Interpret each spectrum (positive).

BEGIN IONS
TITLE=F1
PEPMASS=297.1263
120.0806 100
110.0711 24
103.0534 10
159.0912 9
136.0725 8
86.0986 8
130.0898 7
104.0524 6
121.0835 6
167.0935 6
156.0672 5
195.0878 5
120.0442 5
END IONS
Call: Tentatively H-Phe-Met-OH, CSCCC(NC(=O)C(N)Cc1ccccc1)C(=O)O or a related isomer (C14H20N2O3S, [M+H]+). Class: Carboxylic acids and derivatives. Estimated probability 0.68. RT = 150 s.
Ranked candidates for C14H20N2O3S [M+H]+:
0.68 H-Phe-Met-OH, CSCCC(NC(=O)C(N)Cc1ccccc1)C(=O)O
0.32 not listed
Peaks:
m/z 159.0912 C10H11N2+
m/z 120.0442 C7H6NO+
m/z 104.0524 C4H10NS+
m/z 103.0534 C8H7+

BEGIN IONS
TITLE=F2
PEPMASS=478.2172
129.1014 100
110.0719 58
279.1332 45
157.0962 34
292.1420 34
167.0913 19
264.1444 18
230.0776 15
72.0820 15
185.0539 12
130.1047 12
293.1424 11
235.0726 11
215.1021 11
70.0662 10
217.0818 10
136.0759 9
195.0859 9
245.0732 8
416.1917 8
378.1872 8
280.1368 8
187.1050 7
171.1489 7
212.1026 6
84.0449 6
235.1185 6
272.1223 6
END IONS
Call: Best ion formula, uncertain: C23H32N3O8+. This spectrum alone may not be enough to confirm it. Estimated probability 0.69. RT = 149 s.
Peaks:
m/z 378.1872 C15H28N3O8+
m/z 292.1420 C15H20N2O4+•
m/z 279.1332 C14H19N2O4+
m/z 272.1223 C11H18N3O5+
m/z 264.1444 C11H22NO6+
m/z 235.0726 C14H9N3O+•
m/z 230.0776 C10H14O6+•
m/z 217.0818 C8H13N2O5+
m/z 215.1021 C9H15N2O4+
m/z 212.1026 C9H14N3O3+
m/z 195.0859 C7H15O6+
m/z 171.1489 C9H19N2O+
m/z 167.0913 C6H15O5+
m/z 157.0962 C7H13N2O2+
m/z 136.0759 C8H10NO+
m/z 129.1014 C6H13N2O+
m/z 84.0449 C4H6NO+

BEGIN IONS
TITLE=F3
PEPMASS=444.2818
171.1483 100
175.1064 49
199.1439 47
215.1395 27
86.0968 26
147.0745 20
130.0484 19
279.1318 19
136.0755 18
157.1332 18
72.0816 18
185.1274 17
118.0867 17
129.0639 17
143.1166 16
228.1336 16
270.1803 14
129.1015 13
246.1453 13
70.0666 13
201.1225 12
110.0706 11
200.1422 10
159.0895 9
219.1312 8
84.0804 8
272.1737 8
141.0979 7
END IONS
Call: Ion C20H38N5O6+, likely [M+H]+ of C20H37N5O6; structure open. Estimated probability 0.89. RT = 152 s.
Ranked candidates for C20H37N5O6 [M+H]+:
0.19 CC(NC(=O)C(NC(=O)C(N)C(C)C)C(C)C)C(=O)NCC(=O)NC(C(=O)O)C(C)C (in silico)
0.81 not listed
Peaks:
m/z 270.1803 C13H24N3O3+
m/z 228.1336 C10H18N3O3+
m/z 201.1225 C9H17N2O3+
m/z 200.1422 C14H18N+
m/z 199.1439 C10H19N2O2+
m/z 185.1274 C9H17N2O2+
m/z 175.1064 C7H15N2O3+
m/z 171.1483 C9H19N2O+
m/z 157.1332 C8H17N2O+
m/z 143.1166 C7H15N2O+
m/z 136.0755 C8H10NO+
m/z 129.1015 C6H13N2O+
m/z 118.0867 C5H12NO2+
m/z 110.0706 C5H8N3+
m/z 86.0968 C5H12N+
m/z 84.0804 C5H10N+

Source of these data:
Organism or sample type: Mus musculus
MS platform: impact
Preparation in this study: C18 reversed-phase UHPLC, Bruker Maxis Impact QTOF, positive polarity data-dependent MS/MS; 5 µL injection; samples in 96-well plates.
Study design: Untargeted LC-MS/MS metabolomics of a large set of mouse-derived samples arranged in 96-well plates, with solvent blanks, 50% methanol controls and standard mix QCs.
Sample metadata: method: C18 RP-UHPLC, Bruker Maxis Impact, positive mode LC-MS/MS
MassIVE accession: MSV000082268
